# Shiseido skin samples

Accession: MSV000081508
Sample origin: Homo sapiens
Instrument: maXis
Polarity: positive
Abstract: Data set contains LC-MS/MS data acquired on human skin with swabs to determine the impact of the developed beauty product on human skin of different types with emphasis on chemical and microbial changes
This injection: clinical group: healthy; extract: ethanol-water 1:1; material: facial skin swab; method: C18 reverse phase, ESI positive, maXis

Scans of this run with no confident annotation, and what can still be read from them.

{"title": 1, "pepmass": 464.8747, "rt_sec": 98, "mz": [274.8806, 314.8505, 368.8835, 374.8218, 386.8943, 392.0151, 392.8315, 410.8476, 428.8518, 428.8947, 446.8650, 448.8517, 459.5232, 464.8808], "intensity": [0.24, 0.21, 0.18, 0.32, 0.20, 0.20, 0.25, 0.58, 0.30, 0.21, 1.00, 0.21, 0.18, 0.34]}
Neutral losses: H2O to 446.8650, HCl to 428.8947, 2 H2O to 428.8518. No confident formula. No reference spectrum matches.

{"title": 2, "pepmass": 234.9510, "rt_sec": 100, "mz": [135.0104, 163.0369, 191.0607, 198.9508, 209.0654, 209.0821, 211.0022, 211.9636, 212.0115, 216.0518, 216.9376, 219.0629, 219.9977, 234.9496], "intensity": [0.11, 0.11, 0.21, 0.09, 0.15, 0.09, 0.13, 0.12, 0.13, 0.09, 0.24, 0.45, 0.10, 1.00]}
Reads as inorganic or metal-containing ion. This scan alone may not settle the call.

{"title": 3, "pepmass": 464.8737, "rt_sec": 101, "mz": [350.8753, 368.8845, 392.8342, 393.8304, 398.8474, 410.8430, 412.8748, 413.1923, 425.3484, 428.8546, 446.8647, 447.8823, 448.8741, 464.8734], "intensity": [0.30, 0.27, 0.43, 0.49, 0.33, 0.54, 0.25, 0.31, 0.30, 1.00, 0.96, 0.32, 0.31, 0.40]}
Neutral losses: H2O to 446.8647, 2 H2O to 428.8546, 3 H2O to 410.8430. No confident formula. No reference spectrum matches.

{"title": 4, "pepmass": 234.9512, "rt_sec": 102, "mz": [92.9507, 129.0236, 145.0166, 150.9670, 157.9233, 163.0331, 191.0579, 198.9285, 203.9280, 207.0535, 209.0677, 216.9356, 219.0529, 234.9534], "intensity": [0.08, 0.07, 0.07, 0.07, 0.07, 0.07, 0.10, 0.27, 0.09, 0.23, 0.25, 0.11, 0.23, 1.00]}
Reads as inorganic or metal-containing ion. This scan alone may not settle the call.

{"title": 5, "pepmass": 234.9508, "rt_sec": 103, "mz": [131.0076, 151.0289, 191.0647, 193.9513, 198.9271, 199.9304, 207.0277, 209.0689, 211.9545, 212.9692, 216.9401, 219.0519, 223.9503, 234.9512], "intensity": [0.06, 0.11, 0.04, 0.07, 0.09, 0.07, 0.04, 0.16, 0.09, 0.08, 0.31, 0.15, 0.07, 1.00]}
Reads as inorganic or metal-containing ion. This scan alone may not settle the call.

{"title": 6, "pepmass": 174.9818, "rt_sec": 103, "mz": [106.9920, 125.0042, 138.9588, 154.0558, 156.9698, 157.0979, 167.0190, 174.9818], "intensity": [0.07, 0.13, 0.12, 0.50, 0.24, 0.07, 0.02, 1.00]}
Reads as inorganic or metal-containing ion. This scan alone may not settle the call.

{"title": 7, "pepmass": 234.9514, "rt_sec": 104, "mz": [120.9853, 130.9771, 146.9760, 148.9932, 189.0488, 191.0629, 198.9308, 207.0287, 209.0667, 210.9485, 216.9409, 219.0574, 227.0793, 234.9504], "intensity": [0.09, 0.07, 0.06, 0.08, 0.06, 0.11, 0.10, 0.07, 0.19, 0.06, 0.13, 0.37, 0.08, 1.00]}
Reads as inorganic or metal-containing ion. This scan alone may not settle the call.

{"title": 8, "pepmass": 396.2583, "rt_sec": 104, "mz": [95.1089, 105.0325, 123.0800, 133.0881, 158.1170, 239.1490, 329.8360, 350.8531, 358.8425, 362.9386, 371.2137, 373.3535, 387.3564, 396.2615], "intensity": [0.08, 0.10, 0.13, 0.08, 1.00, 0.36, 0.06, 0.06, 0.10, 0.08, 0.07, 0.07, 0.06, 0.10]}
Tentative formulas, best first: C22H38NO3S+ (44% of fragment height); C18H38NO8+ (44% of fragment height). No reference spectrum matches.
